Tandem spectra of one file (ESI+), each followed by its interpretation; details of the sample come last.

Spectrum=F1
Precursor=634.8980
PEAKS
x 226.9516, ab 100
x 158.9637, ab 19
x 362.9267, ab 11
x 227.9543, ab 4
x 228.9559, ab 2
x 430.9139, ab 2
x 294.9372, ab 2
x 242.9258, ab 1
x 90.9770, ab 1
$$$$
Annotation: Likely inorganic or metal-containing ion. Confidence 0.80. RT = 50.4 min

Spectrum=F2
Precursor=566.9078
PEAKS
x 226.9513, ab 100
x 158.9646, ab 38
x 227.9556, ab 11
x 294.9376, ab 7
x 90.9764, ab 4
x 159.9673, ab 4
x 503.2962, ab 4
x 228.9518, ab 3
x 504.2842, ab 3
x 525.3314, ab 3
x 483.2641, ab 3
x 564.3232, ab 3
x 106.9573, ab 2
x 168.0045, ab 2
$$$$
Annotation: Likely inorganic or metal-containing ion. Confidence 0.80. RT = 50.6 min

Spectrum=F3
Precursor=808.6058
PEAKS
x 184.0736, ab 100
x 146.9815, ab 14
x 185.0754, ab 9
x 625.5170, ab 6
x 749.4987, ab 6
x 361.2735, ab 5, id C23H37O3+
x 750.5231, ab 5, id C39H77NO10P+
x 387.2892, ab 4, id C25H39O3+
x 362.9323, ab 4
x 226.9525, ab 4
x 264.2692, ab 4
x 626.5099, ab 3
x 430.9134, ab 3
x 389.3124, ab 3
$$$$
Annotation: Ion formula probably C43H87NO10P+. Confidence 0.67. RT = 50.8 min.
Ranked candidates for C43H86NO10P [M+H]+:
  CCCCCCCCCCCCCCCC(=O)OCC(COCC(O)COP(=O)([O-])OCC[N+](C)(C)C)OC(=O)CCCCCCCCCCCCCCC (40%)
  something else (60%)

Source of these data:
Organism or sample type: Homo sapiens
MS platform: maXis
Method: maXis instrument, HPLC
Clinical group: cystic fibrosis
Material: sputum
Data set: CF sputum HPLC CF v non-CF maxis
Tags: Cystic Fibrosis
